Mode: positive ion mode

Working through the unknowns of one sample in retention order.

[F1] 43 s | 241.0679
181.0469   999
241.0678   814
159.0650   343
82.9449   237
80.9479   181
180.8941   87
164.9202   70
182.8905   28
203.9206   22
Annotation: By mass alone: 159.0650 C7H11O4+.

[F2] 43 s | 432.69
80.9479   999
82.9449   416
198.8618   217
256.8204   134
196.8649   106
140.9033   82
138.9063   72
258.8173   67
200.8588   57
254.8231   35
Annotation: Reads as inorganic or metal-containing ion. Estimated probability 0.80.

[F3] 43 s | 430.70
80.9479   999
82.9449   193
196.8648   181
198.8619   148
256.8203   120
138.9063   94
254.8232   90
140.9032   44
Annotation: Reads as inorganic or metal-containing ion. Estimated probability 0.80.

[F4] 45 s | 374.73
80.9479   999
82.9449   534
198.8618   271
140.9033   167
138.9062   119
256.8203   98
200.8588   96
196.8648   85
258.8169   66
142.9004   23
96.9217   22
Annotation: Reads as inorganic or metal-containing ion. Estimated probability 0.80.

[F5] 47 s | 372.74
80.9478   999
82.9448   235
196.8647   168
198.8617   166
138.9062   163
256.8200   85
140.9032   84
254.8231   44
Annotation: Reads as inorganic or metal-containing ion. Estimated probability 0.80.

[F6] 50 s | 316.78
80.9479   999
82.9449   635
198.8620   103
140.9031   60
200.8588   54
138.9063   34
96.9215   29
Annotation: Reads as inorganic or metal-containing ion. Estimated probability 0.80.

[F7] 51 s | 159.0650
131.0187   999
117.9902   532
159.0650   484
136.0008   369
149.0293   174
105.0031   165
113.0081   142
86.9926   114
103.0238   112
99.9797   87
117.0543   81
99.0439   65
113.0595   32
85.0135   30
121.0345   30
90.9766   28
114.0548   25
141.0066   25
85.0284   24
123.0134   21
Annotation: By mass alone: 117.0543 C5H9O3+, 99.0439 C5H7O2+.

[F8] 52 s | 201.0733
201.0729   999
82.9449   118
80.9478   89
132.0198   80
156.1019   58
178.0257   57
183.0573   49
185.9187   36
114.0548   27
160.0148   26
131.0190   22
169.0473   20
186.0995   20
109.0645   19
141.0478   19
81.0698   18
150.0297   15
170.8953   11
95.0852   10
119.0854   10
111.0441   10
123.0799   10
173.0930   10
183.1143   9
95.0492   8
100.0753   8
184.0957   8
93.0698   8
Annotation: By mass alone: 123.0799 C8H11O+.
